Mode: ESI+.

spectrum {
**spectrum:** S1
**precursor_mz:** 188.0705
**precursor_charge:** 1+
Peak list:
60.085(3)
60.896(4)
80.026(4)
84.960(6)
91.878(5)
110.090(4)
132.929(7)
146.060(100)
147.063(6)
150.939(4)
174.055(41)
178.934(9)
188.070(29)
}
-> The ion is C11H10NO2+. This scan alone may not settle the call. tR 3.8 min.
Peak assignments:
146.060: C9H8NO+ (C2H2O lost)
174.055: C10H8NO2+ (CH2 lost)
188.070: C11H10NO2+ precursor

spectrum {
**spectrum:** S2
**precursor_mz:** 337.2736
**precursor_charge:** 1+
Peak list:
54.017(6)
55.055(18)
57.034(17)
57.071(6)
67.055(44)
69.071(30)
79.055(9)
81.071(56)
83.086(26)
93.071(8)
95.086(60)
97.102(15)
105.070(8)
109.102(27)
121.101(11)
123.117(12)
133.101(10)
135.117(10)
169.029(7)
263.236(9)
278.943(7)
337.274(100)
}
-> Probably MG 18:2, C21H38O4, as [M+H-H2O]+. tR 6.4 min.
Peak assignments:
55.055: C4H7+
57.034: C3H5O+
57.071: C4H9+
67.055: C5H7+
69.071: C5H9+
79.055: C6H7+
81.071: C6H9+
83.086: C6H11+
93.071: C7H9+
95.086: C7H11+
97.102: C7H13+
105.070: C8H9+
109.102: C8H13+
121.101: C9H13+
123.117: C9H15+
133.101: C10H13+
135.117: C10H15+
337.274: C21H37O3+ precursor

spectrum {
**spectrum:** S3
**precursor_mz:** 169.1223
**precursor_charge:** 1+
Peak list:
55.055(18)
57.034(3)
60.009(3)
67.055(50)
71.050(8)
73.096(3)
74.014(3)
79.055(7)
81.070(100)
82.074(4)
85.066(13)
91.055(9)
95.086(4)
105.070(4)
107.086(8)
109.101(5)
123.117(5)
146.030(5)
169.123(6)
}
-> The ion is C10H17O2+. This scan alone may not settle the call. tR 7.1 min.
Peak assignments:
55.055: C4H7+
67.055: C5H7+
71.050: C4H7O+ (C6H10O lost)
79.055: C6H7+ (C4H10O2 lost)
81.070: C6H9+ (C4H8O2 lost)
85.066: C5H9O+ (C5H8O lost)
91.055: C7H7+ (C3H10O2 lost)
95.086: C7H11+ (C3H6O2 lost)
105.070: C8H9+ (C2H8O2 lost)
107.086: C8H11+ (C2H6O2 lost)
109.101: C8H13+ (C2H4O2 lost)
123.117: C9H15+ (CH2O2 lost)
169.123: C10H17O2+ precursor

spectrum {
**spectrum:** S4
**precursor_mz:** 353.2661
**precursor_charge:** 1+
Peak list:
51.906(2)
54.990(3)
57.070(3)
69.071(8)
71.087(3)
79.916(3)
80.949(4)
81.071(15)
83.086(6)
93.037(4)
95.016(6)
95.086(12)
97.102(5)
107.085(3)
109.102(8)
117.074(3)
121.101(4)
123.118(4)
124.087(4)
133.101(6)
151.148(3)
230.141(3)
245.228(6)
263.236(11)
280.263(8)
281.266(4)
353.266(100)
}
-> By mass alone: 151.148 C11H19+, 133.101 C10H13+, 124.087 C6H10N3+, 121.101 C9H13+, 109.102 C8H13+, 107.085 C8H11+, 97.102 C7H13+, 95.086 C7H11+, 83.086 C6H11+, 81.071 C6H9+, 57.070 C4H9+. Formula candidates: C17H33N6O2+ (64% of fragment height). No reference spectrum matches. tR 7.8 min.

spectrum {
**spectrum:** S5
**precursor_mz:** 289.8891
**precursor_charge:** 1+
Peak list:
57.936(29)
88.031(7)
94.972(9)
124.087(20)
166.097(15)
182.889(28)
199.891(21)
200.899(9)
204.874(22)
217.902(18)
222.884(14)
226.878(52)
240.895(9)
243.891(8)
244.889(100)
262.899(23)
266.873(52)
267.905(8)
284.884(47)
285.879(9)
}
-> Reads as inorganic or metal-containing ion. tR 11.9 min.

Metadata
Organism or sample type: Rattus norvegicus
MS platform: Q Exactive
Study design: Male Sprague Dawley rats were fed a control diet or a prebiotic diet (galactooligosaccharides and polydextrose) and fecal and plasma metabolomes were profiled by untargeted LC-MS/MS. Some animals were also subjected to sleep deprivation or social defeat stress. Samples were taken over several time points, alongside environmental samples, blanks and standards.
Strain: Sprague Dawley
Extract: methanol-water methanol-water (4:1)
Time: time point 4
Method: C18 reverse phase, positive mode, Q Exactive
Sleep: ad libitum
Material: blood plasma
Latitude and longitude as deposited: 42.06 N, 87.67 W
Treatment: control diet
Data set: ONR Primary - Stool and Plasma
Keywords: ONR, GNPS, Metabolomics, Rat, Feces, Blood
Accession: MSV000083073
